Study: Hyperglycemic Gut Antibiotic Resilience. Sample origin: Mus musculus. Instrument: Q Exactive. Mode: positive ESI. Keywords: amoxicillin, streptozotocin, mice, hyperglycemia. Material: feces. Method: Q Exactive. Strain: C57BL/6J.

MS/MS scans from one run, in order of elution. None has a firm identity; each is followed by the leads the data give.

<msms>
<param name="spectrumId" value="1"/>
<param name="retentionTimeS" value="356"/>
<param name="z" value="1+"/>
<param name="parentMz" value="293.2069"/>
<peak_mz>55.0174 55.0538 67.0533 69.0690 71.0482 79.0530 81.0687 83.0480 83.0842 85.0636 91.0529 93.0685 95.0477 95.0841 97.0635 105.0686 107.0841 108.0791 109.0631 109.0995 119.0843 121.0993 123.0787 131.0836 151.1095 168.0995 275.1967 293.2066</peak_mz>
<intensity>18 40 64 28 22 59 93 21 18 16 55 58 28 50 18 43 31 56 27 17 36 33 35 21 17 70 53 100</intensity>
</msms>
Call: Precursor loses H2O to 275.1967. Small ions: 69.0690 C5H9+, 55.0538 C4H7+, 55.0174 C3H3O+. No confident formula. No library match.

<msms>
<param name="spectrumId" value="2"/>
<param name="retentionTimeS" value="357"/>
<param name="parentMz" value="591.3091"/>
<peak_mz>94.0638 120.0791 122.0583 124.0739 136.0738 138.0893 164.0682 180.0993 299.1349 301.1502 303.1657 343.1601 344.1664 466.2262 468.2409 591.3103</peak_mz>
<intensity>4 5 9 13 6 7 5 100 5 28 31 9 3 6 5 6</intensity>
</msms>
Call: Best ion formula, uncertain: C33H41N4O6+. What was isolated is the M+2 isotope of that ion. Estimated probability 0.65.

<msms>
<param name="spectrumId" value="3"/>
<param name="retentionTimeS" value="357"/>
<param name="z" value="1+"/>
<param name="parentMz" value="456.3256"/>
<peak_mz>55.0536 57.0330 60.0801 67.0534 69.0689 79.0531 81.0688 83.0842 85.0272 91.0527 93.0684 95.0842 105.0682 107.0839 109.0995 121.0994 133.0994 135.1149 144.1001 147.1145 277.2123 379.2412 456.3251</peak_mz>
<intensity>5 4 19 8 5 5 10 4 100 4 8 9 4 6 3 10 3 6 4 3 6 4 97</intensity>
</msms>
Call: Small ions: 69.0689 C5H9+, 67.0534 C5H7+, 60.0801 C3H10N+. No confident formula. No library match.

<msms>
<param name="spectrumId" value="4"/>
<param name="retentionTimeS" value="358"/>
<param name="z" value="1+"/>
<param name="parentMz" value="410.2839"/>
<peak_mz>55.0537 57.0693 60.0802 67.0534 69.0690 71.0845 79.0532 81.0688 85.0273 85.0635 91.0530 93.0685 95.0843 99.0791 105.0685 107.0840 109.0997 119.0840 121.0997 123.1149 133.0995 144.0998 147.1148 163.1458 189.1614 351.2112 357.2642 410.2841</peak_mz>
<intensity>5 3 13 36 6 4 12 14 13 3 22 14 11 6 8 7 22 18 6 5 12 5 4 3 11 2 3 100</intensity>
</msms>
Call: Small ions: 71.0845 C5H11+, 69.0690 C5H9+, 67.0534 C5H7+, 60.0802 C3H10N+, 57.0693 C4H9+, 55.0537 C4H7+. No confident formula. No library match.

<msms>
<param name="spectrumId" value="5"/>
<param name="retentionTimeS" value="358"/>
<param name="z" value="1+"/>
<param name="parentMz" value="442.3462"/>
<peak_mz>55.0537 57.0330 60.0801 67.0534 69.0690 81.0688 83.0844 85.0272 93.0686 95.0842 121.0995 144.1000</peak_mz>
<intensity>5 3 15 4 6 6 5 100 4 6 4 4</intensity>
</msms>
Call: Small ions: 69.0690 C5H9+, 60.0801 C3H10N+, 55.0537 C4H7+. No confident formula. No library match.

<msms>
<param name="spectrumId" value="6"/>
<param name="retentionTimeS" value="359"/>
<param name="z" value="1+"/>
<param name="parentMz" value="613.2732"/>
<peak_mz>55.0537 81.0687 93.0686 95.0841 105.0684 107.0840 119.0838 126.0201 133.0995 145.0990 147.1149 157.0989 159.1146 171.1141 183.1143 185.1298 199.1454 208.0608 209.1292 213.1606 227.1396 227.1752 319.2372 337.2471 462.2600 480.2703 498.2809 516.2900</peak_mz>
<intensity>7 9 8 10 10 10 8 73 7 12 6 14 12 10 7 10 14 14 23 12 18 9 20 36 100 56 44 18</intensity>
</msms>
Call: Best ion formula, uncertain: C26H47N2O10S2+. What was isolated is the M+2 isotope of that ion. Estimated probability 0.71.

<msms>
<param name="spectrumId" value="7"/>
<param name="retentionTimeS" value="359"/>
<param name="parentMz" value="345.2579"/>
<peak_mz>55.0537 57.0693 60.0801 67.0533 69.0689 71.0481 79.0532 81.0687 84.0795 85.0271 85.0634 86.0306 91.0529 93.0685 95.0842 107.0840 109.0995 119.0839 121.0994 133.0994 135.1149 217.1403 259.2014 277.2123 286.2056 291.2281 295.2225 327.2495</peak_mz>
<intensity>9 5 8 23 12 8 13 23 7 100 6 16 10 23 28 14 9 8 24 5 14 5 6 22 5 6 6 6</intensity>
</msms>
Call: Small ions: 69.0689 C5H9+, 67.0533 C5H7+, 60.0801 C3H10N+, 55.0537 C4H7+. No confident formula. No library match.

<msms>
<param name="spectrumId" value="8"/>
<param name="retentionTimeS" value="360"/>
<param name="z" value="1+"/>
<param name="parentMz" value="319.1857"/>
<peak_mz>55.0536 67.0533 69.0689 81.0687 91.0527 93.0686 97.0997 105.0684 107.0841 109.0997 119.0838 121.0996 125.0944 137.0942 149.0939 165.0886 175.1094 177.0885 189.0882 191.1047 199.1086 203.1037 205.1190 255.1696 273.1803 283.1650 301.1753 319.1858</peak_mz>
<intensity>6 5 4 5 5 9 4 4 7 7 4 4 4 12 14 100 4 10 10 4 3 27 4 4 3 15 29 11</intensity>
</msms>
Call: Precursor loses H2O to 301.1753, 2 H2O to 283.1650. Small ions: 55.0536 C4H7+. No confident formula. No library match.

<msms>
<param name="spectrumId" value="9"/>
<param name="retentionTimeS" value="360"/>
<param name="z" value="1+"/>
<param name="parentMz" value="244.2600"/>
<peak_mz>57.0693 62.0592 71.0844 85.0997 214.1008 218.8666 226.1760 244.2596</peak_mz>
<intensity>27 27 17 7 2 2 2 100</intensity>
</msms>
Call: No confident formula. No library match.

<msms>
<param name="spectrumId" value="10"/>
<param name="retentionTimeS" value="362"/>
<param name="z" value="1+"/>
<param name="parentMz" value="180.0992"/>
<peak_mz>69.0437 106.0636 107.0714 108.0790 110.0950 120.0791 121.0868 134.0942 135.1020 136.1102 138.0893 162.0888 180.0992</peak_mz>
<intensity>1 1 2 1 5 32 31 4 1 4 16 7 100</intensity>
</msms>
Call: Precursor loses H2O to 162.0888, C2H2O to 138.0893, CO2 to 136.1102, CH2O2 to 134.0942. Small ions: 121.0868 C5H13O3+. Ranked ion formulas (unconfirmed): C8H15NNaO2+ (score 0.10, explains 85%). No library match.

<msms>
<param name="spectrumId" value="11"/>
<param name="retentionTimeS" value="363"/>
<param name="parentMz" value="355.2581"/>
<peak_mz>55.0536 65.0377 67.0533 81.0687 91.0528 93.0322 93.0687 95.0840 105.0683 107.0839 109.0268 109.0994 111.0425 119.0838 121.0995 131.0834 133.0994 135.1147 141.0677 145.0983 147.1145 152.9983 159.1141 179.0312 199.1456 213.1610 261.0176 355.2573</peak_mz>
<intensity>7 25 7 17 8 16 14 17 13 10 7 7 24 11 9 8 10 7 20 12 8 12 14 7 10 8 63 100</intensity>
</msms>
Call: Small ions: 67.0533 C5H7+, 65.0377 C5H5+, 55.0536 C4H7+. No confident formula. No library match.

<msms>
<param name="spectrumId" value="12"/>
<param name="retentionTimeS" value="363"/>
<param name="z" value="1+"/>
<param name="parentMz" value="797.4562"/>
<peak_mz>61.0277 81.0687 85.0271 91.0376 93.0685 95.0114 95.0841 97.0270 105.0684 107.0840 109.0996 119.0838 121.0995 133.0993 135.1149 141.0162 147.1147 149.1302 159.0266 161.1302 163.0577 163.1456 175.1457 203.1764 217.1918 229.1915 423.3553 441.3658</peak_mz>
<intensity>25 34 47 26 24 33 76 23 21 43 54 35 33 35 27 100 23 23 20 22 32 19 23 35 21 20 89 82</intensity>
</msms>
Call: Small ions: 61.0277 C2H5O2+. No confident formula. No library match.

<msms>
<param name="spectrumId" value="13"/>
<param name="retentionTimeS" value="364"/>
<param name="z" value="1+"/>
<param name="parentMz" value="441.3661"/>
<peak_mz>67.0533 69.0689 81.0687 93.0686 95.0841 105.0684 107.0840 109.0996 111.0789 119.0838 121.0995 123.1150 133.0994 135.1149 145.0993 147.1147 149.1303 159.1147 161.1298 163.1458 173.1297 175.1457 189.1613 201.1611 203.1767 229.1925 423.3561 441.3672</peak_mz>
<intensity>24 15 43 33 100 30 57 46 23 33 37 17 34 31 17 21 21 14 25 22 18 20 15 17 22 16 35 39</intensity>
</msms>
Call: Precursor loses H2O to 423.3561. Small ions: 69.0689 C5H9+, 67.0533 C5H7+. No confident formula. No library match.

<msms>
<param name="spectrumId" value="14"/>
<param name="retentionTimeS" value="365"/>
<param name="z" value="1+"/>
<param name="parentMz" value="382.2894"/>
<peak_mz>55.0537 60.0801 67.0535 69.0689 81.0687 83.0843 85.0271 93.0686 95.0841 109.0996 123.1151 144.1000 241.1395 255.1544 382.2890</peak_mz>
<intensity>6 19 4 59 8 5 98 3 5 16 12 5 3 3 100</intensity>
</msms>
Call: Small ions: 69.0689 C5H9+, 60.0801 C3H10N+, 55.0537 C4H7+. No confident formula. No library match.

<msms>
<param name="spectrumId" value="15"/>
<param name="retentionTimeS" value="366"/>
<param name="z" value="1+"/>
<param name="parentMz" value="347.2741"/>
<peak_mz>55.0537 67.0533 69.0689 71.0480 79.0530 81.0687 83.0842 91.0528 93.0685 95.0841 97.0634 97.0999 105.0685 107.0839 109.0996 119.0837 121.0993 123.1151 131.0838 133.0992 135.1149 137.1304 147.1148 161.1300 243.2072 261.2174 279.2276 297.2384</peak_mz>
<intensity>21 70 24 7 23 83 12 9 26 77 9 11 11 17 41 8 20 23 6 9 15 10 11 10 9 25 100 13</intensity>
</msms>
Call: Small ions: 69.0689 C5H9+, 67.0533 C5H7+, 55.0537 C4H7+. No confident formula. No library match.
